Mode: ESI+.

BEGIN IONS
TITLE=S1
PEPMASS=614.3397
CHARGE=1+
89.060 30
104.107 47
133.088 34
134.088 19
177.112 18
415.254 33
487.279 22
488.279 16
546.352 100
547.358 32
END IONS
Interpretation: Small ions: 104.107 C5H14NO+, 89.060 C4H9O2+. Commonly read as 104.107 (choline), 89.060 (polyethylene glycol unit), though other structures fit. Formula: undetermined. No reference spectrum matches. RT 21.2 min.

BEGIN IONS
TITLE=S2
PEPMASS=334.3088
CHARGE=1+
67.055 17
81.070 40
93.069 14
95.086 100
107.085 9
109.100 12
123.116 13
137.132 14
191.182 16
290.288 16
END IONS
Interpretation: Ion formula probably C22H40NO+. Estimated probability 0.89. RT 21.6 min.
Peak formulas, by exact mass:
  137.132 C10H17+
  123.116 C9H15+
  107.085 C8H11+
  95.086 C7H11+
  93.069 C7H9+
  81.070 C6H9+
  67.055 C5H7+

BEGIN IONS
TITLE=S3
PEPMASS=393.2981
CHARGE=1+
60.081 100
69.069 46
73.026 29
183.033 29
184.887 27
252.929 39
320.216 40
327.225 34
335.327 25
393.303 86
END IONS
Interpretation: Small ions: 69.069 C5H9+, 60.081 C3H10N+. Formula: undetermined. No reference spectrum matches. RT 22.0 min.

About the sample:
Source: Homo sapiens
Mass spectrometer: 6540 Q-TOF LC/MS
Time: 16 h
Treatment: unstimulated control
Material: MAIT cells (CD161+ TCR Va7.2+), intracellular extract
Dataset: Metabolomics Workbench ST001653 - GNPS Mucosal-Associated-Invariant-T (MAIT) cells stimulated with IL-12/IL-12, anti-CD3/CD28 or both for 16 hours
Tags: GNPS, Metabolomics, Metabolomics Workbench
